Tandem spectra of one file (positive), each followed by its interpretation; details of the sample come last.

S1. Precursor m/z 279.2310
MAJOR (over 20%): [93.0702 [C7H9+] / 95.0861 [C7H11+] / 105.0741 / 107.0849 [C8H11+] / 109.0996 [C8H13+] / 121.1010 [C9H13+] / 131.0858 [C10H11+] / 145.0996 [C11H13+]]
MODERATE (5 to 20%): [91.0575 / 147.1188]
Identity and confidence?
Probably FA 18:3, C18H30O2, as [M+H]+. Confidence 0.78. tR 6.5 min.

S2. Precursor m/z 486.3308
MAJOR (over 20%): [113.0708 [C5H9N2O+] / 159.0759 [C6H11N2O3+] / 197.1170 [C11H17O3+] / 198.1206 / 484.3138]
MODERATE (5 to 20%): [117.0702 [C9H9+] / 129.0699 [C10H9+] / 131.0843 [C10H11+] / 152.0794 / 467.2898]
Best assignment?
Ion C28H44N3O4+, likely [M+H]+ of C28H43N3O4; structure open. Confidence 0.74. tR 6.6 min.

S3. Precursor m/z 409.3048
MAJOR (over 20%): [130.0497 [C5H8NO3+] / 147.0760 [C5H11N2O3+]]
MODERATE (5 to 20%): [84.0445 [C4H6NO+] / 129.0651 [C5H9N2O2+] / 131.0520]
MINOR (up to 5%): [83.0608 / 95.0848 / 101.0726 / 109.1018 / 123.1171]
Identity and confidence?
Tentatively the lipid FA 18:2 amide of glutamine (C23H40N2O4, [M+H]+). Confidence 0.52. tR 6.6 min.

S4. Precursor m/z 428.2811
MAJOR (over 20%): [166.0529 [C5H12NO3S+] / 364.2830 / 365.2869]
MODERATE (5 to 20%): [149.0265 [C5H9O3S+] / 318.2783]
MINOR (up to 5%): [102.0552 / 120.0795 / 290.2467 / 319.2813 / 366.2913]
Best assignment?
Ion C23H42NO4S+, likely [M+H]+ of C23H41NO4S; structure open. This scan alone may not settle the call. Confidence 0.86. tR 6.7 min.

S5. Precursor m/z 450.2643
MAJOR (over 20%): [166.0519 [C5H12NO3S+] / 188.0339 / 386.2640 [C22H37NNaO3+ (loss of CH4OS)] / 387.2654 / 388.2838 [C22H39NNaO3+ (loss of CH2OS)] / 450.2652 [precursor]]
MODERATE (5 to 20%): [119.0851 [C9H11+] / 149.0242 [C8H5O3+] / 359.2444 / 389.2838]
What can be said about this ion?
Ion C23H41NNaO4S+, likely [M+Na]+ of C23H41NO4S; structure open. This ion alone may not settle the call. Confidence 0.80. tR 6.7 min.

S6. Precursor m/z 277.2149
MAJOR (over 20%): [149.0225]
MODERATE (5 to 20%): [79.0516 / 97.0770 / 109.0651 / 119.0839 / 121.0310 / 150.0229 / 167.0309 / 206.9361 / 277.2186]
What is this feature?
Ion formula probably C18H29O2+. Some main peaks are unassigned, so the spectrum may be mixed. tR 6.8 min.

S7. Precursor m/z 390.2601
MAJOR (over 20%): [119.0485 [C8H7O+] / 123.0440 [C7H7O2+] / 136.0750 [C8H10NO+] / 165.0537 / 182.0799 / 225.0435 / 390.2564 [precursor]]
MODERATE (5 to 20%): [105.0715 / 133.0999 / 299.0598]
Identity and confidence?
Tentatively the lipid FA 18:2 amide of serine (C21H37NO4, [M+Na]+). This ion alone may not settle the call. Confidence 0.59. tR 6.9 min.

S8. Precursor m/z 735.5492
MAJOR (over 20%): [106.0500 [C3H8NO3+] / 368.2787 [C21H38NO4+]]
MODERATE (5 to 20%): [161.1290 [C7H17N2O2+] / 245.2255 [C18H29+] / 263.2365 [C18H31O+] / 264.2365 / 350.2699 [C21H36NO3+] / 351.2706 / 369.2836 / 390.2633 [C23H36NO4+]]
What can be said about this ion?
Ion formula probably C42H75N2O8+. Likely class: Carboxylic acids and derivatives. Confidence 0.76. tR 6.9 min.
Candidates for C42H74N2O8 [M+H]+, with the chance of each: CCCCCC=CCC=CCCCCCCCC(=O)NC(CO)C(=O)OCCCCCCCCC=CCCCCCCCC(=O)NC(CO)C(=O)O: 40% | other: 60%

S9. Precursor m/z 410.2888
MAJOR (over 20%): [84.0445 [C4H6NO+] / 95.0887 / 102.0543 [C4H8NO2+] / 130.0495 [C5H8NO3+] / 133.1015 [C10H13+] / 148.0594 [C5H10NO4+]]
MODERATE (5 to 20%): [86.1017 / 109.0972 / 263.2340 [C18H31O+] / 382.2381]
What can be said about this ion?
Tentatively the lipid FA 18:2 amide of glutamic acid (C23H39NO5, [M+H]+). Confidence 0.50. tR 6.9 min.

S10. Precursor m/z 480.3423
MAJOR (over 20%): [104.1058 [C5H14NO+] / 124.9991 [C2H6O4P+] / 184.0729 [C5H15NO4P+] / 240.0979 [C8H19NO5P+] / 451.2706 / 480.3424 [precursor]]
MODERATE (5 to 20%): [86.0983 / 181.0279 / 397.2366 / 433.2613]
Which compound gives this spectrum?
Ion C24H51NO6P+, likely [M+H]+ of C24H50NO6P; structure open. Confidence 0.81. tR 6.9 min.

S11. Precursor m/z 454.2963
MAJOR (over 20%): [166.0509 / 390.2991 / 391.3010]
MODERATE (5 to 20%): [121.0992 [C9H13+] / 149.0256 [C5H9O3S+] / 280.3032 / 281.3021 / 344.2922 [C23H38NO+] / 438.2888 / 452.3748]
Identity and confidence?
Ion formula probably C25H44NO4S+. Confidence 0.54. tR 7.0 min.

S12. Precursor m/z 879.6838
MAJOR (over 20%): [159.0761 [C6H11N2O3+] / 423.3198 / 424.3246]
MODERATE (5 to 20%): [113.0703 [C5H9N2O+] / 197.1153 / 198.1221 [C9H16N3O2+] / 247.2342 / 265.2531 [C18H33O+] / 425.3233 / 440.3474]
Identity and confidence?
Ion C48H91N6O8+, likely [2M+H]+ of C24H45N3O4; structure open. This ion alone may not settle the call. Confidence 0.74. tR 7.0 min.

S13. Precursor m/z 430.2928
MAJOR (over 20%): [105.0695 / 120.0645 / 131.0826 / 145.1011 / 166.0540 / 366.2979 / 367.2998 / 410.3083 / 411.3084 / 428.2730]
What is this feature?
Composition C26H40NO4+; not identified further. tR 7.1 min.

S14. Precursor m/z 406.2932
MAJOR (over 20%): [102.0542 [C4H8NO2+] / 105.0690 [C8H9+] / 119.0847 [C9H11+] / 120.0648 [C4H10NO3+] / 131.0845 [C10H11+] / 133.1003 [C10H13+] / 136.0753 [C8H10NO+] / 145.1000 [C11H13+] / 157.0989 [C12H13+] / 203.1781 [C15H23+]]
What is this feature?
Tentatively the lipid FA 20:4 amide of threonine (C24H39NO4, [M+H]+). Confidence 0.61. tR 7.1 min.

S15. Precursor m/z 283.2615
MAJOR (over 20%): [93.0690 [C7H9+] / 95.0859 [C7H11+] / 107.0850 [C8H11+] / 109.1012 [C8H13+] / 111.0807 [C7H11O+] / 121.1019 [C9H13+] / 135.1151 [C10H15+] / 149.1314 [C11H17+] / 177.1619]
MODERATE (5 to 20%): [97.1016 [C7H13+]]
Identity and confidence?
Ion C18H35O2+, likely [M+H]+ of C18H34O2; structure open. Confidence 0.85. tR 7.1 min.

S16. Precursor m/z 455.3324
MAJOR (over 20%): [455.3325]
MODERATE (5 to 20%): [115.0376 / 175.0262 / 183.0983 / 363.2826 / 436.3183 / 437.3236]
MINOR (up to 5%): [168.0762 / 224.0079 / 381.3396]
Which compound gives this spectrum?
Ion formula probably C24H48NaO6+. This scan alone may not settle the call. tR 7.2 min.

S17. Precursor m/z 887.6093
MAJOR (over 20%): [136.0748 [C8H10NO+] / 165.0535 [C9H9O3+] / 182.0797 [C9H12NO3+]]
MODERATE (5 to 20%): [183.0833 / 398.3024 [C26H40NO2+] / 444.3082 [C27H42NO4+]]
MINOR (up to 5%): [137.0775 / 245.2253 / 263.2346 / 445.3112]
Which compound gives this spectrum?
Ion formula probably C54H83N2O8+. Confidence 0.79. tR 7.2 min.

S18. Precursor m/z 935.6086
MAJOR (over 20%): [136.0741 [C8H10NO+] / 165.0533 [C9H9O3+] / 182.0798 [C9H12NO3+] / 269.2256 [C20H29+] / 287.2351 / 466.2924 [C29H40NO4+] / 466.3228 / 468.3103 [C29H42NO4+] / 490.2897 [C31H40NO4+] / 491.2914]
What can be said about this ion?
Tentatively the lipid FA 20:4 amide of tyrosine (C29H41NO4, [2M+H]+). This ion alone may not settle the call. Confidence 0.54. tR 7.3 min.

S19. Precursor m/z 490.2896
MAJOR (over 20%): [136.0744 / 204.0605 [C9H11NNaO3+] / 490.2915 [precursor]]
MODERATE (5 to 20%): [119.0481 / 131.0831 / 143.0821 / 165.0493 / 182.0793 / 348.0741 / 487.3386]
Annotation?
Tentatively the lipid FA 20:4 amide of tyrosine (C29H41NO4, [M+Na]+). This ion alone may not settle the call. Confidence 0.54. tR 7.3 min.

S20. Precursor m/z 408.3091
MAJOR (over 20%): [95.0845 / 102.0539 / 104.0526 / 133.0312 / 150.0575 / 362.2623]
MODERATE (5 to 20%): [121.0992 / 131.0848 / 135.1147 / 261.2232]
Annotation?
Ion formula probably C24H42NO4+. Some main peaks are unassigned, so the spectrum may be mixed. tR 7.3 min.

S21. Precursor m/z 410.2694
MAJOR (over 20%): [104.0508 / 107.0834 [C8H11+] / 133.0307 [C5H9O2S+] / 150.0576 [C5H12NO2S+]]
MODERATE (5 to 20%): [102.0553 [C4H8NO2+] / 105.0682 [C8H9+] / 133.0993 [C10H13+] / 165.9745 / 261.2152 / 362.2692 [C22H36NO3+ (loss of CH4S)]]
Best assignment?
Probably FA 18:3 amide of methionine, C23H39NO3S, as [M+H]+. Confidence 0.76. tR 7.3 min.

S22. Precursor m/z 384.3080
MAJOR (over 20%): [102.0546 [C4H8NO2+] / 104.0524 / 120.0644 [C4H10NO3+] / 121.1002 [C9H13+] / 133.0309 / 150.0575 / 338.2661 [C20H36NO3+ (loss of C2H6O)]]
MODERATE (5 to 20%): [95.0857 [C7H11+] / 135.1154 [C10H15+] / 366.2981 [C22H40NO3+ (loss of H2O)]]
Best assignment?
Composition C22H42NO4+; not identified further. Confidence 1.00. tR 7.4 min.

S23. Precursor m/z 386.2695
MAJOR (over 20%): [102.0545 [C4H8NO2+] / 104.0521 [C4H10NS+] / 120.0644 [C4H10NO3+] / 133.0308 [C5H9O2S+] / 150.0563 / 338.2675 [C20H36NO3+ (loss of CH4S)]]
MODERATE (5 to 20%): [121.0997 [C9H13+] / 131.0846 [C10H11+] / 292.2619 [C19H34NO+ (loss of C2H6O2S)] / 339.2722]
Identity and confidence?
Probably FA 16:1 amide of methionine, C21H39NO3S, as [M+H]+. Confidence 0.73. tR 7.5 min.

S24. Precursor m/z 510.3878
MAJOR (over 20%): [104.1070 [C5H14NO+] / 124.9983 [C2H6O4P+] / 184.0713 [C5H15NO4P+] / 510.3855 [precursor]]
MODERATE (5 to 20%): [86.0962 [C5H12N+] / 155.0507 / 181.0196 / 185.0763 / 369.2966 / 508.3674]
Best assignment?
Ion C26H57NO6P+, likely [M+H]+ of C26H56NO6P; structure open. Confidence 0.81. tR 7.5 min.

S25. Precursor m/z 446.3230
MAJOR (over 20%): [136.0745 [C8H10NO+] / 165.0531 [C9H9O3+] / 182.0796 [C9H12NO3+]]
MODERATE (5 to 20%): [119.0481 [C8H7O+] / 123.0430 [C7H7O2+] / 137.0778 / 147.0426 [C9H7O2+] / 166.0565]
MINOR (up to 5%): [91.0542 / 183.0826]
Best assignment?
Composition C27H44NO4+; not identified further. This scan alone may not settle the call. Confidence 0.91. tR 7.6 min.

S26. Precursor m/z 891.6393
MAJOR (over 20%): [136.0744 [C8H10NO+] / 182.0795 [C9H12NO3+] / 446.3228 [C27H44NO4+]]
MODERATE (5 to 20%): [165.0532 [C9H9O3+] / 183.0826 / 447.3263]
MINOR (up to 5%): [137.0771 / 147.0423 / 265.2506 / 400.3176 [C26H42NO2+]]
Best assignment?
Ion formula probably C54H87N2O8+. This ion alone may not settle the call. Confidence 0.66. tR 7.6 min.

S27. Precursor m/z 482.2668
MAJOR (over 20%): [223.0630 / 225.0412 / 226.0412 / 283.0340 / 299.0606 / 482.2693 [precursor]]
MODERATE (5 to 20%): [224.0588 / 227.0180 [C13H7O2S+] / 227.0383 / 266.9986]
What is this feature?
Ion C27H41NNaO3S+, likely [M+Na]+ of C27H41NO3S; structure open. This ion alone may not settle the call. Confidence 0.89. tR 7.6 min.

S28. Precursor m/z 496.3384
MAJOR (over 20%): [123.0430 [C7H7O2+] / 136.0743 [C8H10NO+] / 165.0507 / 182.0809 [C9H12NO3+]]
MODERATE (5 to 20%): [105.0685 [C8H9+] / 107.0847 [C8H11+] / 119.0464 / 147.0415 / 179.0362 / 458.2381]
Identity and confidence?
Ion formula probably C31H46NO4+. Confidence 0.80. tR 7.7 min.

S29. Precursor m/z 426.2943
MAJOR (over 20%): [426.2939 [precursor]]
MODERATE (5 to 20%): [120.0795 / 327.2298 / 424.2753]
MINOR (up to 5%): [81.0678 / 131.0811 / 140.0662 [C5H11NNaO2+] / 141.0698 [C11H9+] / 167.0822 / 188.0652]
Best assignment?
Composition C25H41NNaO3+; not identified further. This ion alone may not settle the call. Confidence 0.95. tR 7.7 min.

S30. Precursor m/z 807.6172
MAJOR (over 20%): [402.2940 / 426.2941 / 427.2976]
MODERATE (5 to 20%): [403.2983]
MINOR (up to 5%): [118.0857 [C5H12NO2+] / 203.1777 / 287.2338 / 404.3073 / 424.2782 / 428.3019]
Identity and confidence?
Ion formula probably C50H83N2O6+. This ion alone may not settle the call. Confidence 0.59. tR 7.7 min.

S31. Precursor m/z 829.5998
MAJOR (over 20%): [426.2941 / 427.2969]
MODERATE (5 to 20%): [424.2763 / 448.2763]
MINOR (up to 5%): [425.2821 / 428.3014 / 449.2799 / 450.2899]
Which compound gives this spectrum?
Ion C50H82N2NaO6+, likely [2M+Na]+ of C25H41NO3; structure open. This ion alone may not settle the call. Confidence 0.85. tR 7.7 min.

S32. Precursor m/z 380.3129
MAJOR (over 20%): [95.0859 [C7H11+] / 109.1004 [C8H13+] / 118.0851 [C5H12NO2+]]
MODERATE (5 to 20%): [81.0691 [C6H9+] / 105.0703 [C8H9+] / 107.0842 [C8H11+] / 119.0850 [C9H11+] / 121.1001 [C9H13+] / 123.1163 [C9H15+] / 133.1001 [C10H13+]]
Annotation?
Tentatively the lipid FA 18:2 amide of norvaline (C23H41NO3, [M+H]+). Confidence 0.56. tR 7.7 min.

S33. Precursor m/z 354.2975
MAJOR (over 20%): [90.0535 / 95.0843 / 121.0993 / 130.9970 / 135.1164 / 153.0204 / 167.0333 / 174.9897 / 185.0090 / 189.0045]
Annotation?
Ion formula probably C21H40NO3+. Some main peaks are unassigned, so the spectrum may be mixed. tR 7.8 min.

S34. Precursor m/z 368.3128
MAJOR (over 20%): [86.0962 [C5H12N+] / 93.0676 / 95.0851 [C7H11+] / 121.1009 [C9H13+] / 132.0998 [C6H14NO2+] / 135.1148 [C10H15+]]
MODERATE (5 to 20%): [109.1016 [C8H13+] / 111.0813 [C7H11O+] / 133.1031 / 219.2077 [C16H27+]]
What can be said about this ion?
Ion C22H42NO3+, likely [M+H]+ of C22H41NO3; structure open. This scan alone may not settle the call. Confidence 0.75. tR 7.8 min.

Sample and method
Sample origin: Mus musculus
Mass spectrometer: impact
Health: healthy
Extract: methanol-water (1:1)
Material: caecum tissue
Method: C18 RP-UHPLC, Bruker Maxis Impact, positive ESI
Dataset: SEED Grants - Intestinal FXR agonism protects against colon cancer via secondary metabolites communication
